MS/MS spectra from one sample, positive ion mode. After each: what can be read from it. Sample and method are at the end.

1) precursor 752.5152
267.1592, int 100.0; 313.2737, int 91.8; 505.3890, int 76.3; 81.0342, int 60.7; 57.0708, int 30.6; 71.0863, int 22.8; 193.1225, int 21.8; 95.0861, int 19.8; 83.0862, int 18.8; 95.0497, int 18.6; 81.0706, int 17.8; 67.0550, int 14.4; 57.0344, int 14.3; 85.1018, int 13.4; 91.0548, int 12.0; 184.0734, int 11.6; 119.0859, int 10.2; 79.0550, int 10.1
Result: Small ions: 119.0859 C9H11+, 95.0861 C7H11+, 95.0497 C6H7O+, 91.0548 C7H7+, 85.1018 C6H13+, 83.0862 C6H11+, 81.0706 C6H9+, 81.0342 C5H5O+, 79.0550 C6H7+. Ranked ion formulas (unconfirmed): C38H74NO13+ 0.46. CE 27.5.

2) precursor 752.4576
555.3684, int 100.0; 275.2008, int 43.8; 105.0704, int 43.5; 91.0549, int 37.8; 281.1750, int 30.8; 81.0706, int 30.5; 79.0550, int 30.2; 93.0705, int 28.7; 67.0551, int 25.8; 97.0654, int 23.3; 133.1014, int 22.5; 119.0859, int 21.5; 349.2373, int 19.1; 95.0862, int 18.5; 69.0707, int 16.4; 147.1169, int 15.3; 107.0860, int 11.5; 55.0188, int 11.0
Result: Best ion formula, uncertain: C40H66NO12+. CE 27.5.
Fragment ions: 55.0188: C3H3O+ | 67.0551: C5H7+ | 69.0707: C5H9+ | 79.0550: C6H7+ | 81.0706: C6H9+ | 91.0549: C7H7+ | 93.0705: C7H9+ | 95.0862: C7H11+ | 97.0654: C6H9O+ | 105.0704: C8H9+ | 107.0860: C8H11+ | 119.0859: C9H11+ | 133.1014: C10H13+ | 147.1169: C11H15+ | 275.2008: C18H27O2+ | 281.1750: C16H25O4+ | 349.2373: C21H33O4+ | 555.3684: C34H51O6+ loss of C6H15NO6

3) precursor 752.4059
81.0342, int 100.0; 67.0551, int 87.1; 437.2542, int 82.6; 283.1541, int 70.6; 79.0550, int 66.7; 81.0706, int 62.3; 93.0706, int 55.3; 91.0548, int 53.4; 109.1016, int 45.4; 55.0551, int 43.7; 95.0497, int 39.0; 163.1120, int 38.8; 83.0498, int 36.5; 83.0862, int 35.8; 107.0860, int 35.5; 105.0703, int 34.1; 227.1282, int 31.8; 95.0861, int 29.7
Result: Small ions: 163.1120 C11H15O+, 109.1016 C8H13+, 107.0860 C8H11+, 105.0703 C8H9+, 95.0861 C7H11+, 95.0497 C6H7O+, 93.0706 C7H9+, 91.0548 C7H7+, 83.0862 C6H11+, 83.0498 C5H7O+, 81.0706 C6H9+, 81.0342 C5H5O+, 79.0550 C6H7+. Often a marker: 91.0548 (benzyl or tropylium); isomers are possible. CE 27.5.

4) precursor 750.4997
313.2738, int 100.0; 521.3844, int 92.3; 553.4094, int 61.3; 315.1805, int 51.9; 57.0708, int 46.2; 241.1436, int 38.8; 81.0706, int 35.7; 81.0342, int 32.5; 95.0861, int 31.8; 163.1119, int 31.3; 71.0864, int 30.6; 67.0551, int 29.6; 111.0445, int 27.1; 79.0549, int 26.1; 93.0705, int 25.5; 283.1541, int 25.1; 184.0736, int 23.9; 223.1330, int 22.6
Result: Small ions: 163.1119 C11H15O+, 111.0445 C6H7O2+, 95.0861 C7H11+, 93.0705 C7H9+, 81.0706 C6H9+, 81.0342 C5H5O+, 79.0549 C6H7+. CE 27.5.

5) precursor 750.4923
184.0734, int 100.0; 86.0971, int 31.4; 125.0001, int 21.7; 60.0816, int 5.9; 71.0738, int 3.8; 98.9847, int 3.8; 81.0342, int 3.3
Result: Small ions: 86.0971 C5H12N+. Ranked ion formulas (unconfirmed): C38H73NO11P+ 0.28. CE 27.5.

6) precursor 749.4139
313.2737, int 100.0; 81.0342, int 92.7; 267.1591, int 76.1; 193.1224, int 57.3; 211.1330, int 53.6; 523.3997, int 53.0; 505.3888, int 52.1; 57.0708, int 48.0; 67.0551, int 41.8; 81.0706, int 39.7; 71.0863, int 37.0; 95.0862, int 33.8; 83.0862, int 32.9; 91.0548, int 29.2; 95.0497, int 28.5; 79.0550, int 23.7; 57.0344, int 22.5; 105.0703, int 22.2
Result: Small ions: 105.0703 C8H9+, 95.0862 C7H11+, 95.0497 C6H7O+, 91.0548 C7H7+, 83.0862 C6H11+, 81.0706 C6H9+, 81.0342 C5H5O+, 79.0550 C6H7+. Often a marker: 91.0548 (benzyl or tropylium); isomers are possible. CE 27.5.

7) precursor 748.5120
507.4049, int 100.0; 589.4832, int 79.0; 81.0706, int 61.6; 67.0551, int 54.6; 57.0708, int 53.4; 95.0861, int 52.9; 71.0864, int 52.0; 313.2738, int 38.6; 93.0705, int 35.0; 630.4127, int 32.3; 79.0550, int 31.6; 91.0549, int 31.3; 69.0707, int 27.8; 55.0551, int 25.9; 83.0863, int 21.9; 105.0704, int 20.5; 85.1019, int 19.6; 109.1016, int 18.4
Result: A weak lead: PE 34:2;O2, C39H74NO10P, [M+H]+. CE 27.5.
Fragment ions: 55.0551: C4H7+ | 57.0708: C4H9+ | 67.0551: C5H7+ | 69.0707: C5H9+ | 71.0864: C5H11+ | 79.0550: C6H7+ | 81.0706: C6H9+ | 83.0863: C6H11+ | 85.1019: C6H13+ | 91.0549: C7H7+ | 93.0705: C7H9+ | 95.0861: C7H11+ | 105.0704: C8H9+ | 109.1016: C8H13+ | 313.2738: C19H37O3+ | 507.4049: C31H55O5+ | 589.4832: C37H65O5+ loss of C2H10NO5P | 630.4127: C33H61NO8P+ loss of C6H14O2

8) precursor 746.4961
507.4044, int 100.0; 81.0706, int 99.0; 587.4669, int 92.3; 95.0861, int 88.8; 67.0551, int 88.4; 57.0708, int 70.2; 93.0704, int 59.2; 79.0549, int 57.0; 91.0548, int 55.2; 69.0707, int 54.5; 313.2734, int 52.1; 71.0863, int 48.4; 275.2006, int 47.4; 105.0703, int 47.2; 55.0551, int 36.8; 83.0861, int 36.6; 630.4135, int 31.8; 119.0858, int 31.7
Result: Best ion formula, uncertain: C39H73NO10P+. CE 27.5.
Fragment ions: 55.0551: C4H7+ | 57.0708: C4H9+ | 67.0551: C5H7+ | 69.0707: C5H9+ | 71.0863: C5H11+ | 79.0549: C6H7+ | 81.0706: C6H9+ | 83.0861: C6H11+ | 91.0548: C7H7+ | 93.0704: C7H9+ | 95.0861: C7H11+ | 105.0703: C8H9+ | 119.0858: C9H11+ | 275.2006: C18H27O2+ | 313.2734: C19H37O3+ | 507.4044: C31H55O5+ | 587.4669: C37H63O5+ loss of C2H10NO5P | 630.4135: C33H61NO8P+ loss of C6H12O2

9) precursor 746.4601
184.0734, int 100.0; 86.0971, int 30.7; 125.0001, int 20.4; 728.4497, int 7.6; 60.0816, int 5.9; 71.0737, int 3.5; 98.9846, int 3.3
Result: A weak lead: PC 30:4;O3, C38H68NO11P, [M+H]+. CE 27.5.
Fragment ions: 60.0816: C3H10N+ | 86.0971: C5H12N+ | 125.0001: C2H6O4P+ | 184.0734: C5H15NO4P+ | 728.4497: C38H67NO10P+ loss of H2O

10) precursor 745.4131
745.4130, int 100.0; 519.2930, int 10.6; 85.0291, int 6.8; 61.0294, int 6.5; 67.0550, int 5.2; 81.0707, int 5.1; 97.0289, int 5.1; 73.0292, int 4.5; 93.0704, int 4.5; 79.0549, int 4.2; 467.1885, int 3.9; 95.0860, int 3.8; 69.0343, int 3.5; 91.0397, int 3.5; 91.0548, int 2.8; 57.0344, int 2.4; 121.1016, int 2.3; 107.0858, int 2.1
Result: C39H62NaO12+; most likely C39H62O12 as [M+Na]+. No structure assigned. CE 27.5.
Fragment ions: 57.0344: C3H5O+ | 61.0294: C2H5O2+ | 67.0550: C5H7+ | 69.0343: C4H5O+ | 73.0292: C3H5O2+ | 79.0549: C6H7+ | 81.0707: C6H9+ | 85.0291: C4H5O2+ | 91.0397: C3H7O3+ | 91.0548: C7H7+ | 93.0704: C7H9+ | 95.0860: C7H11+ | 97.0289: C5H5O2+ | 107.0858: C8H11+ | 121.1016: C9H13+ | 467.1885: C21H32NaO10+ | 519.2930: C27H44NaO8+ | 745.4130: precursor

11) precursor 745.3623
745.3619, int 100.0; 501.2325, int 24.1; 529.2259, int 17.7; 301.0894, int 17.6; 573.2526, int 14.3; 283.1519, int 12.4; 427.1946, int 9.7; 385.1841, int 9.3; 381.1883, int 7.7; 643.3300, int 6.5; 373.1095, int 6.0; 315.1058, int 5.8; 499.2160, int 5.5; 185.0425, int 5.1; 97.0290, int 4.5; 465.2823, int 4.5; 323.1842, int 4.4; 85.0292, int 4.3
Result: Best ion formula, uncertain: C34H58NaO16+. CE 27.5.
Fragment ions: 85.0292: C4H5O2+ | 97.0290: C5H5O2+ | 185.0425: C6H10NaO5+ | 283.1519: C13H24NaO5+ | 301.0894: C11H18NaO8+ | 315.1058: C12H20NaO8+ | 323.1842: C16H28NaO5+ | 381.1883: C18H30NaO7+ | 385.1841: C17H30NaO8+ | 427.1946: C19H32NaO9+ | 465.2823: C24H42NaO7+ | 499.2160: C22H36NaO11+ | 529.2259: C23H38NaO12+ | 573.2526: C25H42NaO13+ loss of C9H16O3 | 643.3300: C30H52NaO13+ loss of C4H6O3 | 745.3619: precursor

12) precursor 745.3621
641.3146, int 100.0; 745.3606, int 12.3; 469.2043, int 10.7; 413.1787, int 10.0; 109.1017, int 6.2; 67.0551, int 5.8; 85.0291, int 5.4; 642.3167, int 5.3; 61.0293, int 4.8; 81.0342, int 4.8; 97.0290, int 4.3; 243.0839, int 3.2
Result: Small ions: 109.1017 C8H13+, 85.0291 C4H5O2+. Ranked ion formulas (unconfirmed): C34H58NaO16+ 0.31. CE 27.5.

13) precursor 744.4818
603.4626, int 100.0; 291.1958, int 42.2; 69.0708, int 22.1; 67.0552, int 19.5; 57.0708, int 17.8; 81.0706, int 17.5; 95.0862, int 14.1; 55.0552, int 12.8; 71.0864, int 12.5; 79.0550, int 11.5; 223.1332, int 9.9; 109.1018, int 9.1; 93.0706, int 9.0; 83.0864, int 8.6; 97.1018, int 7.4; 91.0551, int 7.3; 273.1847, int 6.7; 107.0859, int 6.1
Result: Best ion formula, uncertain: C39H71NO10P+. CE 27.5.
Fragment ions: 55.0552: C4H7+ | 57.0708: C4H9+ | 67.0552: C5H7+ | 69.0708: C5H9+ | 71.0864: C5H11+ | 79.0550: C6H7+ | 81.0706: C6H9+ | 83.0864: C6H11+ | 91.0551: C7H7+ | 93.0706: C7H9+ | 95.0862: C7H11+ | 97.1018: C7H13+ | 107.0859: C8H11+ | 109.1018: C8H13+ | 223.1332: C13H19O3+ | 273.1847: C18H25O2+ | 291.1958: C18H27O3+ | 603.4626: C37H63O6+ loss of C2H8NO4P

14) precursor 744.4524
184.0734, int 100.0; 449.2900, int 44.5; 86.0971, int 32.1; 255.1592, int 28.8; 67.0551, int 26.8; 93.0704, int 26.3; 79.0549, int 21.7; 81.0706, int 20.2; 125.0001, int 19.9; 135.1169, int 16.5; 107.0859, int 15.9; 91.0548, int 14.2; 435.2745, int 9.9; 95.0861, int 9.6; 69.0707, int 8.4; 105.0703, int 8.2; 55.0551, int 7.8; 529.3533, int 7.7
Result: Small ions: 135.1169 C10H15+, 107.0859 C8H11+, 105.0703 C8H9+, 95.0861 C7H11+, 93.0704 C7H9+, 91.0548 C7H7+, 86.0971 C5H12N+, 81.0706 C6H9+, 79.0549 C6H7+. CE 27.5.

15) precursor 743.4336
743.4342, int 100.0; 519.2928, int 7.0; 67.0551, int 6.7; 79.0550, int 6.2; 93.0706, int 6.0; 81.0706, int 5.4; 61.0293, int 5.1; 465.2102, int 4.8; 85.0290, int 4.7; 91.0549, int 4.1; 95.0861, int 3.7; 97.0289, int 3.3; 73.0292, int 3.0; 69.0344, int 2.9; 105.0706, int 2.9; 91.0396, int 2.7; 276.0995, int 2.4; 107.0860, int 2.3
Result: Small ions: 107.0860 C8H11+, 105.0706 C8H9+, 97.0289 C5H5O2+, 95.0861 C7H11+, 93.0706 C7H9+, 91.0549 C7H7+, 91.0396 C3H7O3+, 85.0290 C4H5O2+, 81.0706 C6H9+, 79.0550 C6H7+. Often a marker: 91.0549 (benzyl or tropylium); isomers are possible. CE 27.5.

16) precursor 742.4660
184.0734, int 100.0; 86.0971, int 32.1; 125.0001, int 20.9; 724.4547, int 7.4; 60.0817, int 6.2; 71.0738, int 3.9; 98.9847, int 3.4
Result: Ranked ion formulas (unconfirmed): C39H69NO10P+ 0.83. The first would be C39H68NO10P as [M+H]+. Assuming C39H69NO10P+: fragment formulas: 724.4547 C39H67NO9P+, 184.0734 C5H15NO4P+, 125.0001 C2H6O4P+, 86.0971 C5H12N+, 60.0817 C3H10N+. CE 27.5.

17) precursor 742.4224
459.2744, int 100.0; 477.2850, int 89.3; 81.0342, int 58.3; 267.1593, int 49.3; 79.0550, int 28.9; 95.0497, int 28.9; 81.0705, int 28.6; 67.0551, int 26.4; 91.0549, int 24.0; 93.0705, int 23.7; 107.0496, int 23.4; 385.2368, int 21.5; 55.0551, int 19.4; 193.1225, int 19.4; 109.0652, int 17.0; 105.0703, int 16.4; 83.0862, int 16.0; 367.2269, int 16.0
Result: Small ions: 109.0652 C7H9O+, 107.0496 C7H7O+, 105.0703 C8H9+, 95.0497 C6H7O+, 93.0705 C7H9+, 91.0549 C7H7+, 83.0862 C6H11+, 81.0705 C6H9+, 81.0342 C5H5O+, 79.0550 C6H7+. Often a marker: 91.0549 (benzyl or tropylium); isomers are possible. CE 27.5.

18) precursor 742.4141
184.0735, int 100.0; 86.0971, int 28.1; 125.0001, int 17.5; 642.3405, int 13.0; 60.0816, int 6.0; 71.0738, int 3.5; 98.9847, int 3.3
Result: Small ions: 86.0971 C5H12N+. Ranked ion formulas (unconfirmed): C39H61NNaO11+ 0.48. CE 27.5.

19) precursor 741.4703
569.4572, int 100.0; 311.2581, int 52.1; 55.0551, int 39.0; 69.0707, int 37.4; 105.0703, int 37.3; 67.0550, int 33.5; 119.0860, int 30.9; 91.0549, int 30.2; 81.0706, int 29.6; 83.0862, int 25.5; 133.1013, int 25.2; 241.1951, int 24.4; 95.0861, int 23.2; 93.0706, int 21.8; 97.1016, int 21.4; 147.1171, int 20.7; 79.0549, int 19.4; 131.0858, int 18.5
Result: C40H70O10P+; most likely C40H69O10P as [M+H]+. No structure assigned. Class: Glycerophospholipids. CE 27.5.
Fragment ions: 55.0551: C4H7+ | 67.0550: C5H7+ | 69.0707: C5H9+ | 79.0549: C6H7+ | 81.0706: C6H9+ | 83.0862: C6H11+ | 91.0549: C7H7+ | 93.0706: C7H9+ | 95.0861: C7H11+ | 97.1016: C7H13+ | 105.0703: C8H9+ | 119.0860: C9H11+ | 131.0858: C10H11+ | 133.1013: C10H13+ | 147.1171: C11H15+ | 241.1951: C18H25+ | 311.2581: C19H35O3+

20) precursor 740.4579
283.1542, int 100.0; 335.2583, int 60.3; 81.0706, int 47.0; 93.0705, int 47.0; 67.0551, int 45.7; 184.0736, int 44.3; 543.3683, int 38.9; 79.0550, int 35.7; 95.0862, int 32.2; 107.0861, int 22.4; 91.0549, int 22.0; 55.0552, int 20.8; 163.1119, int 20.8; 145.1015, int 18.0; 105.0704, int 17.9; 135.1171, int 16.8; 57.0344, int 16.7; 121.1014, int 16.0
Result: Small ions: 163.1119 C11H15O+, 145.1015 C11H13+, 135.1171 C10H15+, 121.1014 C9H13+, 107.0861 C8H11+, 105.0704 C8H9+, 95.0862 C7H11+, 93.0705 C7H9+, 91.0549 C7H7+, 81.0706 C6H9+, 79.0550 C6H7+. Often a marker: 91.0549 (benzyl or tropylium); isomers are possible. Ranked ion formulas (unconfirmed): C39H66NO12+ 0.45. CE 27.5.

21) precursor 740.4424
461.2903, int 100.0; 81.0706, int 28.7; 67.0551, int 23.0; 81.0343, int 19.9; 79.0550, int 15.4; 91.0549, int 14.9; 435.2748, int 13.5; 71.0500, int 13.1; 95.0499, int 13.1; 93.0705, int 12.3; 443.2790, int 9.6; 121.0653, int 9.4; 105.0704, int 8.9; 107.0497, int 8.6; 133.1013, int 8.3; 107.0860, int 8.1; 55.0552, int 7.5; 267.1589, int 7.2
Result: Small ions: 133.1013 C10H13+, 121.0653 C8H9O+, 107.0860 C8H11+, 107.0497 C7H7O+, 105.0704 C8H9+, 95.0499 C6H7O+, 93.0705 C7H9+, 91.0549 C7H7+, 81.0706 C6H9+, 81.0343 C5H5O+, 79.0550 C6H7+. CE 27.5.

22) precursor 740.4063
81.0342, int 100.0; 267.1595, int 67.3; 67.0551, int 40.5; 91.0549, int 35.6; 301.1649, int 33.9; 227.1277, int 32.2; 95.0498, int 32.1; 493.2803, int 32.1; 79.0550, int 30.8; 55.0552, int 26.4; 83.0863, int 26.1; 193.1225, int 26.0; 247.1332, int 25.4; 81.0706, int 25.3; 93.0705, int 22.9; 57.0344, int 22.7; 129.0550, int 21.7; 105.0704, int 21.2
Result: Small ions: 129.0550 C6H9O3+, 105.0704 C8H9+, 95.0498 C6H7O+, 93.0705 C7H9+, 91.0549 C7H7+, 83.0863 C6H11+, 81.0706 C6H9+, 81.0342 C5H5O+. Often a marker: 91.0549 (benzyl or tropylium); isomers are possible. CE 27.5.

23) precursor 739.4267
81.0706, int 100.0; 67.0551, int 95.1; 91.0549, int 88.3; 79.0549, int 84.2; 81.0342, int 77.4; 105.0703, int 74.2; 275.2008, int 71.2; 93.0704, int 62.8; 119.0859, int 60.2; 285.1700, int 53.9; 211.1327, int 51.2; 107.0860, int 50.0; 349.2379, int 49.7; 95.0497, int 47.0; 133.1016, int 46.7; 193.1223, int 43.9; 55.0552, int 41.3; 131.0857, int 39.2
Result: Best ion formula, uncertain: C39H63O13+. CE 27.5.
Fragment ions: 55.0552: C4H7+ | 67.0551: C5H7+ | 79.0549: C6H7+ | 81.0342: C5H5O+ | 81.0706: C6H9+ | 91.0549: C7H7+ | 93.0704: C7H9+ | 95.0497: C6H7O+ | 105.0703: C8H9+ | 107.0860: C8H11+ | 119.0859: C9H11+ | 131.0857: C10H11+ | 133.1016: C10H13+ | 193.1223: C12H17O2+ | 211.1327: C12H19O3+ | 275.2008: C18H27O2+ | 285.1700: C15H25O5+ | 349.2379: C21H33O4+

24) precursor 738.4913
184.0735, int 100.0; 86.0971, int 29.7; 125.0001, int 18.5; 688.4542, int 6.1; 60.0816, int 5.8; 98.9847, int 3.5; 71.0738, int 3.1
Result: Ranked ion formulas (unconfirmed): C37H73NO11P+ 0.51. Assuming C37H73NO11P+: main product ions: 688.4542 C36H67NO9P+, 184.0735 C5H15NO4P+, 125.0001 C2H6O4P+, 86.0971 C5H12N+, 60.0816 C3H10N+. CE 27.5.

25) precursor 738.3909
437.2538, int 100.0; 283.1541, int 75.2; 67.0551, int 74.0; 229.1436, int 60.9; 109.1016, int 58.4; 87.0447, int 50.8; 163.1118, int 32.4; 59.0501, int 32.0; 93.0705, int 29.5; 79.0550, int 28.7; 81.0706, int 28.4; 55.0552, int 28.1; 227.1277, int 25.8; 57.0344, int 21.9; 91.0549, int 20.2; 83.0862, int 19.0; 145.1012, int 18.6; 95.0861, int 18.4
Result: Small ions: 163.1118 C11H15O+, 145.1012 C11H13+, 109.1016 C8H13+, 95.0861 C7H11+, 93.0705 C7H9+, 91.0549 C7H7+, 87.0447 C4H7O2+, 83.0862 C6H11+, 81.0706 C6H9+, 79.0550 C6H7+. Often a marker: 91.0549 (benzyl or tropylium); isomers are possible. CE 27.5.

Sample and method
Study organism: Nyssa sinensis
MS platform: Q Exactive
Dataset: Reference metabolome of Nyssa sinensis, several tissues, redundant spectra removed
